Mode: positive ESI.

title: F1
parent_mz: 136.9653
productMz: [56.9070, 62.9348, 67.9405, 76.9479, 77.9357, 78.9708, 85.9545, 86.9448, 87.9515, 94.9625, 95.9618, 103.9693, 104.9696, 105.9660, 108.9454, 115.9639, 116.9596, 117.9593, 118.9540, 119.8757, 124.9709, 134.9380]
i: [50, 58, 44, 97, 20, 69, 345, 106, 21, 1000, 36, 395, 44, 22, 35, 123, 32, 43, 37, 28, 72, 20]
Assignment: Reads as inorganic or metal-containing ion. (p = 0.80). Elutes at 1.1 min.

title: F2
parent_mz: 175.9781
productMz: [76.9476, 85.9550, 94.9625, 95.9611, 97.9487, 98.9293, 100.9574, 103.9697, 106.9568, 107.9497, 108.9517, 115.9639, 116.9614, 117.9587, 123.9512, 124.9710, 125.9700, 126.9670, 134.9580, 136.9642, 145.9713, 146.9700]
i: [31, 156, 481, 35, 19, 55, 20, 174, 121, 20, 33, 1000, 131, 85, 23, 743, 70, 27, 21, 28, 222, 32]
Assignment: Reads as inorganic or metal-containing ion. (p = 0.80). Elutes at 1.1 min.

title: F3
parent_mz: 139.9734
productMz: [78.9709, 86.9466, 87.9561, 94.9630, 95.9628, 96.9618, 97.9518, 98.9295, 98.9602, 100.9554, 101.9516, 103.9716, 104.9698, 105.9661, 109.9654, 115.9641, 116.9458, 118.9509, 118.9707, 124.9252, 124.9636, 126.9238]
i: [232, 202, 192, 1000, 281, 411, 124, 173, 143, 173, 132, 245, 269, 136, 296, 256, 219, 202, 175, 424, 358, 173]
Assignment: Reads as inorganic or metal-containing ion. This scan alone may not settle the call. (p = 0.78). Elutes at 1.1 min.

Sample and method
Organism or sample type: Bacteroides thetaiotaomicron
Instrument: impact HD
This injection: extract: 50% methanol-water; treatment: no supplement (control); setting: anaerobic; medium: diluted BHI; strain: VPI-5482; time: 48 h
Project: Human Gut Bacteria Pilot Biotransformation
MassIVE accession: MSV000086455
